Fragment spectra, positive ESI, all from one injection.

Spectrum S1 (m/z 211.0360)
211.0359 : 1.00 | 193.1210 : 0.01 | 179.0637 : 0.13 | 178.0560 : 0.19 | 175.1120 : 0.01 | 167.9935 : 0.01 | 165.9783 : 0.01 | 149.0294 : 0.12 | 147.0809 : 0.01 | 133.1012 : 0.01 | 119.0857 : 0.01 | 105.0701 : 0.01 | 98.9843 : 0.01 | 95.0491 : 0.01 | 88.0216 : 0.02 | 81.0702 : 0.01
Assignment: Ion formula probably C9H11N2S2+. (p = 0.84). Eluted at 2.8 min.
Peak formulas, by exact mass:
88.0216 = C3H6NS+
165.9783 = C7H4NS2+ (loss of C2H7N)
179.0637 = C9H11N2S+ (loss of S)
211.0359 = C9H11N2S2+ (precursor)

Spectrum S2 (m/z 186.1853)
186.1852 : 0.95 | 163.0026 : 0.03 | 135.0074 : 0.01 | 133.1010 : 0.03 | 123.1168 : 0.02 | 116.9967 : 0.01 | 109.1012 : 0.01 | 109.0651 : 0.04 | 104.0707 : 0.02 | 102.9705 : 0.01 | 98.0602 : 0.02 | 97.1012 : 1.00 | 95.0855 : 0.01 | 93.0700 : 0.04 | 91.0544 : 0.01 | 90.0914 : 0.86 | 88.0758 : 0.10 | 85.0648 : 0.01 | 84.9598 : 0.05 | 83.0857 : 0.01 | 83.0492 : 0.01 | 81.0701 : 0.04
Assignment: Ion C11H24NO+, likely [M+H]+ of C11H23NO; structure open. (p = 0.80). Eluted at 2.8 min.
Peak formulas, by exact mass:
81.0701 = C6H9+
88.0758 = C4H10NO+ (loss of C7H14)
90.0914 = C4H12NO+ (loss of C7H12)
97.1012 = C7H13+ (loss of C4H11NO)
186.1852 = C11H24NO+ (precursor)

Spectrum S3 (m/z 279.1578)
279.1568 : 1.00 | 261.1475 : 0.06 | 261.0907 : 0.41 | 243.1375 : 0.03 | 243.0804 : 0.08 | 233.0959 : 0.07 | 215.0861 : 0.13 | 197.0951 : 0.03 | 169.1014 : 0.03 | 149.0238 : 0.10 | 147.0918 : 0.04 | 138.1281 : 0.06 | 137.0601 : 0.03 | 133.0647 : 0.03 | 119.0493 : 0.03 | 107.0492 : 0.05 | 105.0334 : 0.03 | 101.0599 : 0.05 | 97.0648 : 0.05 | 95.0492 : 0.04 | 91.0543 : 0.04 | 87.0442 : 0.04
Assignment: Ion formula probably C16H23O4+. A better scan would help confirm this. Eluted at 2.8 min.

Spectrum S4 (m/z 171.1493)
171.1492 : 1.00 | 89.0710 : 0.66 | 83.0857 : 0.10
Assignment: Ion C9H19N2O+, likely [M+H]+ of C9H18N2O; structure open. (p = 0.93). Eluted at 2.8 min.
Peak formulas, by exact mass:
83.0857 = C6H11+ (loss of C3H8N2O)
89.0710 = C3H9N2O+ (loss of C6H10)
171.1492 = C9H19N2O+ (precursor)
Structure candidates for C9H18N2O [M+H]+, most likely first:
8% 2-amino-N-cyclohexylpropanamide, CC(N)C(=O)NC1CCCCC1
4% 2-(methylamino)-N-(1-methylcyclopentyl)acetamide, CNCC(=O)NC1(C)CCCC1
4% 1-Cyclohexyl-3-ethylurea, CCNC(=O)NC1CCCCC1
84% something else

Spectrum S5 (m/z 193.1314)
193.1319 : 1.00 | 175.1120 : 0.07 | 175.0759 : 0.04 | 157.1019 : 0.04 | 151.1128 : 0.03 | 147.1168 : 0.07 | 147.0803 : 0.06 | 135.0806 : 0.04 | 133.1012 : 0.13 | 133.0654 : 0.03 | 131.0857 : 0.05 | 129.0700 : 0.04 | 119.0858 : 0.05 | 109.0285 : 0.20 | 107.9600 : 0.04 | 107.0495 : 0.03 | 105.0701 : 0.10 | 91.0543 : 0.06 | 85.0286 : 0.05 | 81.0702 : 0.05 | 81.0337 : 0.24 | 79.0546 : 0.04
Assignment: Small ions: 81.0702 C6H9+. Eluted at 2.8 min.

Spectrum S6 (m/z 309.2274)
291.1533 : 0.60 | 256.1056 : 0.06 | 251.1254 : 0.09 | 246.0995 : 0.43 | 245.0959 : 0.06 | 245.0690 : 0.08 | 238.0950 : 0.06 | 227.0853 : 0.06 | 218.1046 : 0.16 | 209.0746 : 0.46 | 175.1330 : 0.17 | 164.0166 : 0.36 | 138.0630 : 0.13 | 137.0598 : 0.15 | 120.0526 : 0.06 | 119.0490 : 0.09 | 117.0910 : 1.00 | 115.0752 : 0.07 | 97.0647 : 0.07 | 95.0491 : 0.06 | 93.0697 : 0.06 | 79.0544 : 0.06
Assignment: Composition C15H33O6+; not identified further. A better scan would help confirm this. Eluted at 2.8 min.

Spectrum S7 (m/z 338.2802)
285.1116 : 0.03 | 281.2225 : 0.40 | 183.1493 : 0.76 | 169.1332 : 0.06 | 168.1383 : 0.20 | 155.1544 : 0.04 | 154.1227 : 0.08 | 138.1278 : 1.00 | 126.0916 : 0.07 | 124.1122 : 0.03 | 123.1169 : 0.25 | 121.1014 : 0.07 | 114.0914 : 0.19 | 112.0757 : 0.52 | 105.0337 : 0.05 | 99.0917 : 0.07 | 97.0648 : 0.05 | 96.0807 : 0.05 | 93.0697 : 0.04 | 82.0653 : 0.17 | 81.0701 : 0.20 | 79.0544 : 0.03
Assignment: Ion C19H36N3O2+, likely [M+H]+ of C19H35N3O2; structure open. (p = 0.85). Eluted at 2.8 min.
Peak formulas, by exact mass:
81.0701 = C6H9+
82.0653 = C5H8N+
93.0697 = C7H9+
96.0807 = C6H10N+
97.0648 = C6H9O+
99.0917 = C5H11N2+
105.0337 = C7H5O+
112.0757 = C6H10NO+
114.0914 = C6H12NO+
121.1014 = C9H13+
123.1169 = C9H15+
126.0916 = C7H12NO+
138.1278 = C9H16N+
154.1227 = C9H16NO+
168.1383 = C10H18NO+
169.1332 = C9H17N2O+
183.1493 = C10H19N2O+
281.2225 = C16H29N2O2+ (loss of C3H7N)

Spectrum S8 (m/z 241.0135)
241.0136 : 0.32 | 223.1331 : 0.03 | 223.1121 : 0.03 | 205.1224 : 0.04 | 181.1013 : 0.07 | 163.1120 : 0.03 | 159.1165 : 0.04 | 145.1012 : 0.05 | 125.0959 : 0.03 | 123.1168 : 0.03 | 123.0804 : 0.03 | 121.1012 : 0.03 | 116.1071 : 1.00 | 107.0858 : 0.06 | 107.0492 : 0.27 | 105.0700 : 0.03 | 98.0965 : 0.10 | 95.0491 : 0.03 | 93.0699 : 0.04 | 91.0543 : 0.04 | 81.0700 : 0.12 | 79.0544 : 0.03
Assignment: Unassigned. Eluted at 2.8 min.

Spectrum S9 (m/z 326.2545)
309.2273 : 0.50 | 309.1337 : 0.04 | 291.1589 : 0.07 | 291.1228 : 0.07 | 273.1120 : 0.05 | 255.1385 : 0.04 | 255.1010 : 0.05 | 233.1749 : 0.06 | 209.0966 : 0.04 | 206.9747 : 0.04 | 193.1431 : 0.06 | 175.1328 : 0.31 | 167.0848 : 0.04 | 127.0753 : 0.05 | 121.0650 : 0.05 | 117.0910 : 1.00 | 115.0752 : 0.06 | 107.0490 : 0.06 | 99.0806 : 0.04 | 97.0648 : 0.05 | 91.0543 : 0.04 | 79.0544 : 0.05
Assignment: Tentatively PPG (5), CC(O)COC(C)COC(C)COC(C)COC(C)CO or a related isomer (C15H32O6, [M+NH4]+). Class: Organooxygen compounds. (p = 0.54). Eluted at 2.8 min.
Peak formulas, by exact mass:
79.0544 = C6H7+
97.0648 = C6H9O+
107.0490 = C7H7O+
115.0752 = C6H11O2+
117.0910 = C6H13O2+
121.0650 = C8H9O+
127.0753 = C7H11O2+
175.1328 = C9H19O3+
193.1431 = C9H21O4+
233.1749 = C12H25O4+ (loss of C3H11NO2)
309.2273 = C15H33O6+ (loss of NH3)
Structure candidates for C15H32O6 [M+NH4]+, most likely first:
32% PPG (5), CC(O)COC(C)COC(C)COC(C)COC(C)CO
22% OCCCOCCCOCCCOCCCOCCCO
6% CC(O)COCC(C)OCC(C)OCC(C)OCC(C)O (in silico)
4% CC(O)COC(C)COCC(C)OCC(C)OCC(C)O
3% CC(O)COCC(C)OC(C)COCC(C)OC(C)CO
33% something else

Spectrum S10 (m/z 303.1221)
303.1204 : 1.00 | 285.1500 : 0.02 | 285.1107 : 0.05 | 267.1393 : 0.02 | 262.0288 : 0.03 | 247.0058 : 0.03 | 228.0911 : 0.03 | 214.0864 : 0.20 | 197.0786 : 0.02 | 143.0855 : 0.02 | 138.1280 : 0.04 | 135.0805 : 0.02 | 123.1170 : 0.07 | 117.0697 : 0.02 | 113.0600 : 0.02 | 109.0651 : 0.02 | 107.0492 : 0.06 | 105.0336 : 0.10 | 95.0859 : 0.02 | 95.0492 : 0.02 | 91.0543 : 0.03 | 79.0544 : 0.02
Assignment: Ion formula probably C15H20NaO5+. A better scan would help confirm this. (p = 0.57). Eluted at 2.8 min.
Peak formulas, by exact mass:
79.0544 = C6H7+
91.0543 = C7H7+
95.0492 = C6H7O+
95.0859 = C7H11+
105.0336 = C7H5O+
107.0492 = C7H7O+
109.0651 = C7H9O+
113.0600 = C6H9O2+
117.0697 = C9H9+
123.1170 = C9H15+
135.0805 = C9H11O+
143.0855 = C11H11+
197.0786 = C8H14NaO4+
285.1107 = C15H18NaO4+ (loss of H2O)
303.1204 = C15H20NaO5+ (precursor)

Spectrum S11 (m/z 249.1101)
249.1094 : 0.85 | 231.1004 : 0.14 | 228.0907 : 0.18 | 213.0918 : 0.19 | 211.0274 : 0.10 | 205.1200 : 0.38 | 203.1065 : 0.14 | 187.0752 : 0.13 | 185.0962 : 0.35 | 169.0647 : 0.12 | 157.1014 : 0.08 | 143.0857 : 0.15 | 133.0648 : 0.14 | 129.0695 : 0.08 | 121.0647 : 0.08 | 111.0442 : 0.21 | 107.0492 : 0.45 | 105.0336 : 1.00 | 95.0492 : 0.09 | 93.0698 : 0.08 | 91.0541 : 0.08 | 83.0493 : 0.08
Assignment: Neutral losses: H2O to 231.1004, CO2 to 205.1200, CH2O2 to 203.1065. Small ions: 157.1014 C12H13+, 143.0857 C11H11+. Eluted at 2.8 min.

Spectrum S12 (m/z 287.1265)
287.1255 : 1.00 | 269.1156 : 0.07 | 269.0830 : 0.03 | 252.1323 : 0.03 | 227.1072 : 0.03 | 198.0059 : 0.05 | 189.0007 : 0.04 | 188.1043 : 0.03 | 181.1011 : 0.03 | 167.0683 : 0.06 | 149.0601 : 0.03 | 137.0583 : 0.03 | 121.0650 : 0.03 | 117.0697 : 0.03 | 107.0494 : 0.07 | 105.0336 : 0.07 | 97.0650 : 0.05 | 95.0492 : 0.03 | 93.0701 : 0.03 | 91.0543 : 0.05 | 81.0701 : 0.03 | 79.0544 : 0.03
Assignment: Ion C15H20NaO4+, likely [M+Na]+ of C15H20O4; structure open. (p = 0.79). Eluted at 2.9 min.
Peak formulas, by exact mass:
79.0544 = C6H7+
81.0701 = C6H9+
91.0543 = C7H7+
93.0701 = C7H9+
95.0492 = C6H7O+
97.0650 = C6H9O+
105.0336 = C7H5O+
107.0494 = C7H7O+
117.0697 = C9H9+
121.0650 = C8H9O+
149.0601 = C9H9O2+
167.0683 = C7H12NaO3+
181.1011 = C14H13+
227.1072 = C15H15O2+ (loss of H5NaO2)
269.1156 = C15H18NaO3+ (loss of H2O)
287.1255 = C15H20NaO4+ (precursor)

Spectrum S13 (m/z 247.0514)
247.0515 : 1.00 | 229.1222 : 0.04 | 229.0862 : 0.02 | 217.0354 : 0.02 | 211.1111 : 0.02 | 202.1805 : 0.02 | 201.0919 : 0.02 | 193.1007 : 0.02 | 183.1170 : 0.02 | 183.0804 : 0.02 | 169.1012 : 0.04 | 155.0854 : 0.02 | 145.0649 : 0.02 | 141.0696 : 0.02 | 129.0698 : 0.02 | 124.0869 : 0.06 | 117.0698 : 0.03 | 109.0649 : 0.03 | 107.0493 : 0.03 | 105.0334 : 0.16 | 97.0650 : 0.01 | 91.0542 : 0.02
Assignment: Small ions: 91.0542 C7H7+. Formula candidates: C14H12ClO2+, score 0.37. Eluted at 2.9 min.

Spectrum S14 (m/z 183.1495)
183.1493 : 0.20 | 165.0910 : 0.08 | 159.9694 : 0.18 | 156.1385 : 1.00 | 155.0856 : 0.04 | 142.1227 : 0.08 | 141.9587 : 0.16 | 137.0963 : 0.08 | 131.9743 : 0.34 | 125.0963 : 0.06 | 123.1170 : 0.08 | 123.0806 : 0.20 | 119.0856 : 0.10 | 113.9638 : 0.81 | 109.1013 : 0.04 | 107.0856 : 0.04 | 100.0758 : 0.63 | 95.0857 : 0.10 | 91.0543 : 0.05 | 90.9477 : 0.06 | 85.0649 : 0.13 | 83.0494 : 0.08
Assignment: Ion C10H19N2O+, likely [M+H]+ of C10H18N2O; structure open. (p = 0.80). Eluted at 2.9 min.
Peak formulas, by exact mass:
83.0494 = C5H7O+
85.0649 = C5H9O+ (loss of C5H10N2)
91.0543 = C7H7+ (loss of C3H12N2O)
95.0857 = C7H11+ (loss of C3H8N2O)
100.0758 = C5H10NO+ (loss of C5H9N)
107.0856 = C8H11+ (loss of C2H8N2O)
109.1013 = C8H13+ (loss of C2H6N2O)
119.0856 = C9H11+ (loss of CH8N2O)
123.0806 = C8H11O+ (loss of C2H8N2)
123.1170 = C9H15+ (loss of CH4N2O)
125.0963 = C8H13O+ (loss of C2H6N2)
137.0963 = C9H13O+ (loss of CH6N2)
142.1227 = C8H16NO+ (loss of C2H3N)
156.1385 = C9H18NO+ (loss of HCN)
183.1493 = C10H19N2O+ (precursor)

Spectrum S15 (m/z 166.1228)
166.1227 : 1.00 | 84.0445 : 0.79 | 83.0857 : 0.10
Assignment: Composition C10H16NO+; not identified further. (p = 0.98). Eluted at 2.9 min.
Peak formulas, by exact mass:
83.0857 = C6H11+ (loss of C4H5NO)
84.0445 = C4H6NO+ (loss of C6H10)
166.1227 = C10H16NO+ (precursor)

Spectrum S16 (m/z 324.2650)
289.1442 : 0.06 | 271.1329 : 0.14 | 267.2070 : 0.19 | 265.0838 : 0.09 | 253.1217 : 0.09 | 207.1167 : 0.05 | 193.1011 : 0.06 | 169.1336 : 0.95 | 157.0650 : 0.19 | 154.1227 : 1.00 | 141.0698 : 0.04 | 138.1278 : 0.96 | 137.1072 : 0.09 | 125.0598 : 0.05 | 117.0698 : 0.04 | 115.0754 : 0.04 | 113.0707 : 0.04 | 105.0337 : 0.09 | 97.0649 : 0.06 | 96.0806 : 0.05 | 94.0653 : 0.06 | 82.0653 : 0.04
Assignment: Ion formula probably C18H34N3O2+. (p = 0.62). Eluted at 2.9 min.
Peak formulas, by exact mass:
94.0653 = C6H8N+
96.0806 = C6H10N+
97.0649 = C6H9O+
105.0337 = C7H5O+
113.0707 = C5H9N2O+
117.0698 = C9H9+
125.0598 = C7H9O2+
137.1072 = C8H13N2+
138.1278 = C9H16N+
141.0698 = C11H9+
154.1227 = C9H16NO+
157.0650 = C11H9O+
169.1336 = C9H17N2O+
267.2070 = C15H27N2O2+ (loss of C3H7N)

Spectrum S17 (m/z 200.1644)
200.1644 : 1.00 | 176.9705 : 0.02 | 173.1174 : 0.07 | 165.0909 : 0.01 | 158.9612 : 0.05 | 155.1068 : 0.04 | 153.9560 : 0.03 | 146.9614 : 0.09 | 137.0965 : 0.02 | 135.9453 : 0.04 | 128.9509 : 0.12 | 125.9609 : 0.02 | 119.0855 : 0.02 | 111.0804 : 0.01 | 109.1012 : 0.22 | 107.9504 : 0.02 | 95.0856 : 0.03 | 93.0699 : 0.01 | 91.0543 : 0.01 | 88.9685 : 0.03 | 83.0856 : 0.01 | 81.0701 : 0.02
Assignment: Neutral losses: C2H7N to 155.1068, C3H9NO2 to 109.1012. Small ions: 109.1012 C8H13+, 95.0856 C7H11+, 83.0856 C6H11+, 81.0701 C6H9+. Eluted at 2.9 min.

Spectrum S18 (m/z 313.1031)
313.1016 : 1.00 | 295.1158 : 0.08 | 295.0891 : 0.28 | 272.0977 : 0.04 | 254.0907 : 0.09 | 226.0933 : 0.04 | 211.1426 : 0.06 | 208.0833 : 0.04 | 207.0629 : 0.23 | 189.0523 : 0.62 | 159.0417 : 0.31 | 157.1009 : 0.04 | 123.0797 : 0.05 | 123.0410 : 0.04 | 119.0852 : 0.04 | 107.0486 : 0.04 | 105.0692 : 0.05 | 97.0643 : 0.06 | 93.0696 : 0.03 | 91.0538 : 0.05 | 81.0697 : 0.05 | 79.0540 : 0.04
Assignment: Ion formula probably C16H18NaO5+. Another ion of the same compound would help confirm this. (p = 0.60). Eluted at 2.9 min.
Peak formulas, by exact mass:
79.0540 = C6H7+
81.0697 = C6H9+
91.0538 = C7H7+
93.0696 = C7H9+
97.0643 = C6H9O+
105.0692 = C8H9+
107.0486 = C7H7O+
119.0852 = C9H11+
123.0410 = C5H8NaO2+
123.0797 = C8H11O+
157.1009 = C12H13+
159.0417 = C8H8NaO2+
189.0523 = C9H10NaO3+
207.0629 = C9H12NaO4+
313.1016 = C16H18NaO5+ (precursor)

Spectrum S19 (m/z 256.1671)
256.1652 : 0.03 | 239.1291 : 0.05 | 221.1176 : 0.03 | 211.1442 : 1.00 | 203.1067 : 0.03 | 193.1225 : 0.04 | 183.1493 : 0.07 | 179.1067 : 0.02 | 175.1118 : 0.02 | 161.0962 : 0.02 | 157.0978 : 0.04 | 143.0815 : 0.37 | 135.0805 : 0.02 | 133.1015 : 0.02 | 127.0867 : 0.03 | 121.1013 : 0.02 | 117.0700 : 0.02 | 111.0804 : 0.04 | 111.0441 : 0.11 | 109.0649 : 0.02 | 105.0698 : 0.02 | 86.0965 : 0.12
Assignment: Ion C12H22N3O3+, likely [M+H]+ of C12H21N3O3; structure open. Class: Carboxylic acids and derivatives. (p = 0.86). Eluted at 3.0 min.
Peak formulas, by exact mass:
86.0965 = C5H12N+
111.0441 = C6H7O2+
111.0804 = C7H11O+
143.0815 = C6H11N2O2+
157.0978 = C7H13N2O2+ (loss of C5H9NO)
183.1493 = C10H19N2O+ (loss of C2H3NO2)
211.1442 = C11H19N2O2+ (loss of CH3NO)
256.1652 = C12H22N3O3+ (precursor)

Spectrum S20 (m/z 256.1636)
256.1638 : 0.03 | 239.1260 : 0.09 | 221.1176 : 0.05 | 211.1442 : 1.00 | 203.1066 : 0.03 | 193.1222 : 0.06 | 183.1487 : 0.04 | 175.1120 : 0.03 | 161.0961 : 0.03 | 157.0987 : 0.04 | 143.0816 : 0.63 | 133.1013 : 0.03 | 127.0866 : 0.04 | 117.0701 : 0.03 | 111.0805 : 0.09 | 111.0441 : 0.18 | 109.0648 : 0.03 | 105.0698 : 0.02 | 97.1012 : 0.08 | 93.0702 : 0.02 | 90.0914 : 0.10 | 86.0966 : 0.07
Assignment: Ion C12H22N3O3+, likely [M+H]+ of C12H21N3O3; structure open. (p = 0.72). Eluted at 3.0 min.
Peak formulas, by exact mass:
86.0966 = C5H12N+
90.0914 = C4H12NO+
97.1012 = C7H13+
111.0441 = C6H7O2+
111.0805 = C7H11O+
127.0866 = C6H11N2O+
143.0816 = C6H11N2O2+
211.1442 = C11H19N2O2+ (loss of CH3NO)
256.1638 = C12H22N3O3+ (precursor)

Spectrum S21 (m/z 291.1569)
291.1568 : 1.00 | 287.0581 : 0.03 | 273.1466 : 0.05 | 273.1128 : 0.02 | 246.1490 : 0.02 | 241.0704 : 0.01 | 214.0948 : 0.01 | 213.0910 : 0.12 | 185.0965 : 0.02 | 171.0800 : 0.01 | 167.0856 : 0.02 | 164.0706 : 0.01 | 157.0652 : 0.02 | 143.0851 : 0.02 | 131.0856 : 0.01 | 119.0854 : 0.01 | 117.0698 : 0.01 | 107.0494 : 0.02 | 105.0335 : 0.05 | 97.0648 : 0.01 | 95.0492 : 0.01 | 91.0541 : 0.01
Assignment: Ion C15H24NaO4+, likely [M+Na]+ of C15H24O4; structure open. (p = 0.85). Eluted at 3.0 min.
Peak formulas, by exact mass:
91.0541 = C7H7+
95.0492 = C6H7O+
97.0648 = C6H9O+
105.0335 = C7H5O+
107.0494 = C7H7O+
117.0698 = C9H9+
119.0854 = C9H11+
131.0856 = C10H11+
143.0851 = C11H11+
157.0652 = C11H9O+
167.0856 = C13H11+
171.0800 = C12H11O+
185.0965 = C13H13O+
273.1466 = C15H22NaO3+ (loss of H2O)
291.1568 = C15H24NaO4+ (precursor)

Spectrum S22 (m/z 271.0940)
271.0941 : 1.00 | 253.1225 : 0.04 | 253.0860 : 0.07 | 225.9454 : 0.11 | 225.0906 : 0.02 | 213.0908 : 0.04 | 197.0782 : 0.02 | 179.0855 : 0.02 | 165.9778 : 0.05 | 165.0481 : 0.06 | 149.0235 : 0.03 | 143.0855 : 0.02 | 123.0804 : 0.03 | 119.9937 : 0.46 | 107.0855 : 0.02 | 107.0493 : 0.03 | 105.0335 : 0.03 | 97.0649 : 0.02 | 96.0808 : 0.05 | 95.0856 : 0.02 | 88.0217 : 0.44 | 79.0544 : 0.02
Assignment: Ion formula probably C14H16NaO4+. A better scan would help confirm this. Eluted at 3.0 min.

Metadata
Organism: Marinobacter
Acquired on: Q Exactive
Preparation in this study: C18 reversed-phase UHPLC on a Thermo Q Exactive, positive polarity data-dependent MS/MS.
Data set: Bacterial inhibitory zone exp 20190118
Keywords: bacteria
